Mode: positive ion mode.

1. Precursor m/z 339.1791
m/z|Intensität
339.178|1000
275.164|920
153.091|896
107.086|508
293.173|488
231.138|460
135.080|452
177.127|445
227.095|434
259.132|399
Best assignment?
C18H27O6+; most likely C18H26O6 as [M+H]+. No structure assigned. It comes off at 195 s.
Fragment ions: 339.178 = C18H27O6+ (precursor); 293.173 = C17H25O4+ (CH2O2 lost); 275.164 = C17H23O3+ (CH2O2 + H2O lost); 259.132 = C16H19O3+ (C2H8O3 lost); 231.138 = C15H19O2+; 177.127 = C12H17O+; 153.091 = C9H13O2+; 135.080 = C9H11O+; 107.086 = C8H11+

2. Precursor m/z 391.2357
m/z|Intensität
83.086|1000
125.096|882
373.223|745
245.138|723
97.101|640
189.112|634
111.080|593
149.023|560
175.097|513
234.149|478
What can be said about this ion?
Ion formula probably C19H35O8+. It comes off at 215 s.
Fragment ions: 373.223 = C19H33O7+ (H2O lost); 245.138 = C12H21O5+; 189.112 = C9H17O4+; 175.097 = C8H15O4+; 149.023 = C8H5O3+; 125.096 = C8H13O+; 111.080 = C7H11O+; 97.101 = C7H13+; 83.086 = C6H11+

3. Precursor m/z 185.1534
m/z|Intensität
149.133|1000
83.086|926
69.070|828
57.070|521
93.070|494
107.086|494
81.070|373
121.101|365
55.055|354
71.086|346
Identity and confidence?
[M+H]+ of C11H20O2; probably delta-Undecalactone, CCCCCCC1CCCC(=O)O1 or a near isomer. It comes off at 214 s.
Fragment ions: 149.133 = C11H17+ (2 H2O lost); 107.086 = C8H11+ (C3H10O2 lost); 93.070 = C7H9+ (C4H12O2 lost); 83.086 = C6H11+; 81.070 = C6H9+; 71.086 = C5H11+; 69.070 = C5H9+; 57.070 = C4H9+; 55.055 = C4H7+
Structure candidates, most likely first: delta-Undecalactone, CCCCCCC1CCCC(=O)O1 as [M+H]+ 0.31; 11-hydroxyundecanoic acid, O=C(O)CCCCCCCCCCO as [M+H-H2O]+ 0.06; CCCCCCC1(C)CCC(=O)O1 as [M+H]+ 0.04; something else 0.59

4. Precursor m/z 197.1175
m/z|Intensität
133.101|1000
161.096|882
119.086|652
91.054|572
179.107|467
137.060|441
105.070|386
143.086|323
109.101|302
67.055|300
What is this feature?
Likely Loliolide, CC1(C)CC(O)CC2(C)OC(=O)C=C12 (C11H16O3, [M+H]+). It comes off at 185 s.
Fragment ions: 179.107 = C11H15O2+ (H2O lost); 161.096 = C11H13O+ (2 H2O lost); 143.086 = C11H11+ (3 H2O lost); 137.060 = C8H9O2+ (C3H8O lost); 119.086 = C9H11+ (C2H6O3 lost); 109.101 = C8H13+ (C3H4O3 lost); 105.070 = C8H9+ (C3H8O3 lost); 91.054 = C7H7+; 67.055 = C5H7+
Structure candidates for C11H16O3 [M+H]+, most likely first: Loliolide, CC1(C)CC(O)CC2(C)OC(=O)C=C12 0.82; something else 0.18

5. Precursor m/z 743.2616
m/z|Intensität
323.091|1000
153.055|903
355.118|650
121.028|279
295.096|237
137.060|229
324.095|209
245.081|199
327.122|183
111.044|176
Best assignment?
Tentative formulas, best first: C30H47O21+ (score 0.09, explains 100%). It comes off at 208 s.

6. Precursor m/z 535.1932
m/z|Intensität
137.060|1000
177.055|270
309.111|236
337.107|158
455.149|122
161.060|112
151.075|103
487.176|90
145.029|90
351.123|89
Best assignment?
Tentatively COc1cc(C2Oc3c(OC)cc(C4Oc5c(OC)cc(C=CC=O)cc5C4CO)cc3C2CO)ccc1O or a related isomer (C30H30O9, [M+H]+). It comes off at 226 s.
Fragment ions: 487.176 = C29H27O7+ (CH4O2 lost); 455.149 = C28H23O6+ (C2H8O3 lost); 351.123 = C21H19O5+; 337.107 = C20H17O5+; 309.111 = C19H17O4+; 177.055 = C10H9O3+; 161.060 = C10H9O2+; 151.075 = C9H11O2+; 145.029 = C9H5O2+; 137.060 = C8H9O2+
Structure candidates for C30H30O9 [M+H]+, most likely first: COc1cc(C2Oc3c(OC)cc(C4Oc5c(OC)cc(C=CC=O)cc5C4CO)cc3C2CO)ccc1O 0.43; something else 0.57

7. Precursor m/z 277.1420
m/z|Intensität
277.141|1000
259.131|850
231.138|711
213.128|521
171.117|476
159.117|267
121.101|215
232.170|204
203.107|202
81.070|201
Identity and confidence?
Ion formula C16H21O4+; adduct and structure open. It comes off at 185 s.
Fragment ions: 277.141 = C16H21O4+ (precursor); 231.138 = C15H19O2+ (CH2O2 lost); 213.128 = C15H17O+ (CH2O2 + H2O lost); 203.107 = C13H15O2+ (C3H6O2 lost); 171.117 = C13H15+; 159.117 = C12H15+; 81.070 = C6H9+

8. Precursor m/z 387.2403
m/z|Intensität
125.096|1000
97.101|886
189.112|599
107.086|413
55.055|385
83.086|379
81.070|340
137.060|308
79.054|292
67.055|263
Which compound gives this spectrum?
Ion formula probably C20H35O7+. It comes off at 228 s.
Fragment ions: 189.112 = C9H17O4+; 137.060 = C8H9O2+; 125.096 = C8H13O+; 107.086 = C8H11+; 97.101 = C7H13+; 83.086 = C6H11+; 81.070 = C6H9+; 79.054 = C6H7+; 67.055 = C5H7+; 55.055 = C4H7+

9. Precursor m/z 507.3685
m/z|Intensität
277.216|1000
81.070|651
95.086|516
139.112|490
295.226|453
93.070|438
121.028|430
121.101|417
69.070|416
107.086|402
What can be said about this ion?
C30H51O6+; most likely C30H50O6 as [M+H]+. No structure assigned. It comes off at 229 s.
Fragment ions: 295.226 = C18H31O3+; 277.216 = C18H29O2+; 139.112 = C9H15O+; 121.028 = C7H5O2+; 107.086 = C8H11+; 95.086 = C7H11+; 93.070 = C7H9+; 81.070 = C6H9+; 69.070 = C5H9+

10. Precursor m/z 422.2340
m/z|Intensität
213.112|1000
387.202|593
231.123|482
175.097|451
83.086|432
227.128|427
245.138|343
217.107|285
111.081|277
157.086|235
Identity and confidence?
Ion formula probably C19H36NO9+. It comes off at 210 s.
Fragment ions: 387.202 = C19H31O8+ (H2O + NH3 lost); 245.138 = C12H21O5+; 231.123 = C11H19O5+; 227.128 = C12H19O4+; 217.107 = C10H17O5+; 213.112 = C11H17O4+; 175.097 = C8H15O4+; 157.086 = C8H13O3+; 111.081 = C7H11O+; 83.086 = C6H11+

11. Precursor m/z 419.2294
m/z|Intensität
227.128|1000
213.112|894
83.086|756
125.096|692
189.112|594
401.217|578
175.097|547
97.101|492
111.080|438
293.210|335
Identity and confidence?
Ion formula probably C20H35O9+. It comes off at 226 s.
Fragment ions: 401.217 = C20H33O8+ (H2O lost); 293.210 = C18H29O3+; 227.128 = C12H19O4+; 213.112 = C11H17O4+; 189.112 = C9H17O4+; 175.097 = C8H15O4+; 125.096 = C8H13O+; 111.080 = C7H11O+; 97.101 = C7H13+; 83.086 = C6H11+

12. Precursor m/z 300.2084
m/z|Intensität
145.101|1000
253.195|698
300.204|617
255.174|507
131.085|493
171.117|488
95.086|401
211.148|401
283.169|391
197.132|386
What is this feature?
Tentative formulas, best first: C16H31NO2P+ (score 0.50, explains 100%). Fragments with one fitting formula: 171.117 C13H15+, 145.101 C11H13+, 131.085 C10H11+, 95.086 C7H11+. It comes off at 197 s.

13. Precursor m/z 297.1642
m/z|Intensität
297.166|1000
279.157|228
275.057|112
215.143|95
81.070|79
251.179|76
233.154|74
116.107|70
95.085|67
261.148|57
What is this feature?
Ion formula probably C14H26NaO5+. A better scan would help confirm this. It comes off at 191 s.
Fragment ions: 297.166 = C14H26NaO5+ (precursor); 279.157 = C14H24NaO4+ (H2O lost); 95.085 = C7H11+; 81.070 = C6H9+
Structure candidates for C14H26O5 [M+Na]+, most likely first: 7-hydroxytetradecanedioic acid, O=C(O)CCCCCCC(O)CCCCCC(=O)O 0.12; 3-hydroxytetradecanedioic acid, O=C(O)CCCCCCCCCCC(O)CC(=O)O 0.03; 5-hydroxytetradecanedioic acid, O=C(O)CCCCCCCCC(O)CCCC(=O)O 0.03; something else 0.82

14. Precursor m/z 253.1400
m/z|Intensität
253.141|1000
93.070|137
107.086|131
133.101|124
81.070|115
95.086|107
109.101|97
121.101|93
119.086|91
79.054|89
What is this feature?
Ion formula probably C12H22NaO4+. It comes off at 219 s.
Fragment ions: 253.141 = C12H22NaO4+ (precursor); 119.086 = C9H11+; 109.101 = C8H13+; 107.086 = C8H11+; 95.086 = C7H11+; 93.070 = C7H9+; 81.070 = C6H9+; 79.054 = C6H7+
Structure candidates for C12H22O4 [M+Na]+, most likely first: Dodecanedioic acid, O=C(O)CCCCCCCCCCC(=O)O 0.22; something else 0.78

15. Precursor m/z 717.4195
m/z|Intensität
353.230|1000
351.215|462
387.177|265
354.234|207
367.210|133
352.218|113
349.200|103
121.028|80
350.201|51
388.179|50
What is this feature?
Ion formula probably C40H61O11+. It comes off at 232 s.
Fragment ions: 367.210 = C20H31O6+; 353.230 = C20H33O5+; 351.215 = C20H31O5+; 349.200 = C20H29O5+; 121.028 = C7H5O2+

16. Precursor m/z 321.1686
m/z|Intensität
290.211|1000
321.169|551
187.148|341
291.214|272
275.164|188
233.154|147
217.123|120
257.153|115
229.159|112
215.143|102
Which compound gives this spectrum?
C18H25O5+; most likely C18H24O5 as [M+H]+. No structure assigned. It comes off at 207 s.

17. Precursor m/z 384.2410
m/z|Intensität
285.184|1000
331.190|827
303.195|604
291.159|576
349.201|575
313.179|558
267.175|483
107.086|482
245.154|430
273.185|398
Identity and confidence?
Fragments with one fitting formula: 107.086 C8H11+. It comes off at 194 s.

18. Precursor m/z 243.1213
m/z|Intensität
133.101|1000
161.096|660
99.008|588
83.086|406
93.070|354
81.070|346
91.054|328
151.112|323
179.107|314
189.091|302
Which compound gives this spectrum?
A weak lead: FA 12:3;O3, C12H18O5, [M+H]+. It comes off at 192 s.
Fragment ions: 189.091 = C12H13O2+ (3 H2O lost); 179.107 = C11H15O2+ (CH2O2 + H2O lost); 161.096 = C11H13O+ (CH6O4 lost); 151.112 = C10H15O+ (C2H4O4 lost); 99.008 = C4H3O3+; 93.070 = C7H9+; 91.054 = C7H7+; 83.086 = C6H11+; 81.070 = C6H9+

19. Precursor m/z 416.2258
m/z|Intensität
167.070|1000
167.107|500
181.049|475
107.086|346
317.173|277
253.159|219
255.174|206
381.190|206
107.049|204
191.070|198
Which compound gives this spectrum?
Neutral losses: H2O + NH3 to 381.190. Fragments with one fitting formula: 107.086 C8H11+. It comes off at 186 s.

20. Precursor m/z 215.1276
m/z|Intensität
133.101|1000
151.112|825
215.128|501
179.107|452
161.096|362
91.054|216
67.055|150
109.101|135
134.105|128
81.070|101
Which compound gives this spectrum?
A weak lead: FA 11:2;O2, C11H18O4, [M+H]+. It comes off at 200 s.
Fragment ions: 215.128 = C11H19O4+ (precursor); 179.107 = C11H15O2+ (2 H2O lost); 161.096 = C11H13O+ (3 H2O lost); 151.112 = C10H15O+ (CH2O2 + H2O lost); 109.101 = C8H13+; 91.054 = C7H7+; 81.070 = C6H9+; 67.055 = C5H7+

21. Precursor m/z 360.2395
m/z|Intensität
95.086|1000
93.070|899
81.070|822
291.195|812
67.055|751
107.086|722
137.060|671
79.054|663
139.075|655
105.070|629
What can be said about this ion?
C18H34NO6+; most likely C18H30O6 as [M+NH4]+. No structure assigned. It comes off at 226 s.
Fragment ions: 139.075 = C8H11O2+; 137.060 = C8H9O2+; 107.086 = C8H11+; 105.070 = C8H9+; 95.086 = C7H11+; 93.070 = C7H9+; 81.070 = C6H9+; 79.054 = C6H7+; 67.055 = C5H7+

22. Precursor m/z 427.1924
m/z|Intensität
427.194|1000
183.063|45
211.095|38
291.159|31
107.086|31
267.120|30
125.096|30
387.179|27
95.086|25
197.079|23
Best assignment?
Ion formula probably C19H32NaO9+. It comes off at 210 s.
Fragment ions: 427.194 = C19H32NaO9+ (precursor); 291.159 = C17H23O4+; 267.120 = C12H20NaO5+; 211.095 = C9H16NaO4+; 197.079 = C8H14NaO4+; 183.063 = C7H12NaO4+; 125.096 = C8H13O+; 107.086 = C8H11+; 95.086 = C7H11+

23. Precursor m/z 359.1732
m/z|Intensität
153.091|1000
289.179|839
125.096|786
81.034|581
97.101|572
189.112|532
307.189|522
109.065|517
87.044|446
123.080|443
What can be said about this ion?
Fragments with one fitting formula: 97.101 C7H13+, 87.044 C4H7O2+. It comes off at 193 s.

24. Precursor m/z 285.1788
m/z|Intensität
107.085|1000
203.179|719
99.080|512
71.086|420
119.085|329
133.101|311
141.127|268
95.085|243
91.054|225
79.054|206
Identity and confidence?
Fragments with one fitting formula: 119.085 C9H11+, 107.085 C8H11+, 95.085 C7H11+, 91.054 C7H7+, 79.054 C6H7+, 71.086 C5H11+. Commonly read as 91.054 (benzyl or tropylium), though other structures fit. It comes off at 218 s.

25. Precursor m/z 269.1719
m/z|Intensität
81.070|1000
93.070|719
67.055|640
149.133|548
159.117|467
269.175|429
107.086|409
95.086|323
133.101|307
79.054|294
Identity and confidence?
Ion formula probably C15H25O4+. It comes off at 213 s.
Fragment ions: 269.175 = C15H25O4+ (precursor); 159.117 = C12H15+; 149.133 = C11H17+; 107.086 = C8H11+; 95.086 = C7H11+; 93.070 = C7H9+; 81.070 = C6H9+; 79.054 = C6H7+; 67.055 = C5H7+

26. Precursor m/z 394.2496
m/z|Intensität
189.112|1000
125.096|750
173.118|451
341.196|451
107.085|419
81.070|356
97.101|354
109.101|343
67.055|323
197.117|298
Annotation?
Fragments with one fitting formula: 109.101 C8H13+, 107.085 C8H11+, 97.101 C7H13+, 81.070 C6H9+, 67.055 C5H7+. It comes off at 234 s.

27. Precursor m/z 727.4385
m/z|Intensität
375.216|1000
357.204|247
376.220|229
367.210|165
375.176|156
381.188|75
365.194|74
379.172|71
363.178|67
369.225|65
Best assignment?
Ion formula probably C40H64NaO10+. It comes off at 196 s.

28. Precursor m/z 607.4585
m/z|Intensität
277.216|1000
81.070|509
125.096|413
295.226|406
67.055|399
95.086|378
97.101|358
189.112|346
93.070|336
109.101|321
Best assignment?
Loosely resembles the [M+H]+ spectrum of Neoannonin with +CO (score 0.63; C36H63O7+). Tentative formulas, best first: C36H63O7+ (score 0.36, explains 100%). Fragments with one fitting formula: 109.101 C8H13+, 97.101 C7H13+, 95.086 C7H11+, 93.070 C7H9+, 81.070 C6H9+, 67.055 C5H7+. It comes off at 229 s.

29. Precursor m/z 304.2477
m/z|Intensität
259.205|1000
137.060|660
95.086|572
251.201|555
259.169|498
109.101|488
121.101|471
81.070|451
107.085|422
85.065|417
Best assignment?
Fragments with one fitting formula: 95.086 C7H11+, 81.070 C6H9+. It comes off at 205 s.

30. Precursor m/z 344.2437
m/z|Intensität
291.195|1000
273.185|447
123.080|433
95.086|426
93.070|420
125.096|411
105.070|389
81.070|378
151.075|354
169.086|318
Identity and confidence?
A weak lead: FA 18:3;O3, C18H30O5, [M+NH4]+. It comes off at 220 s.
Fragment ions: 291.195 = C18H27O3+ (2 H2O + NH3 lost); 273.185 = C18H25O2+ (H9NO3 lost); 169.086 = C9H13O3+; 151.075 = C9H11O2+; 125.096 = C8H13O+; 123.080 = C8H11O+; 105.070 = C8H9+; 95.086 = C7H11+; 93.070 = C7H9+; 81.070 = C6H9+

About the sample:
Organism or sample type: Mus musculus
Instrument: Q Exactive
Preparation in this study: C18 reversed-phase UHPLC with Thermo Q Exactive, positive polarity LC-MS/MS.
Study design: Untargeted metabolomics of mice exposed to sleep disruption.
Strain: C57BL/6N
Method: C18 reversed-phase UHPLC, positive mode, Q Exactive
Treatment: sleep disruption (group not specified)
Title: ONR MouseStudy
Accession: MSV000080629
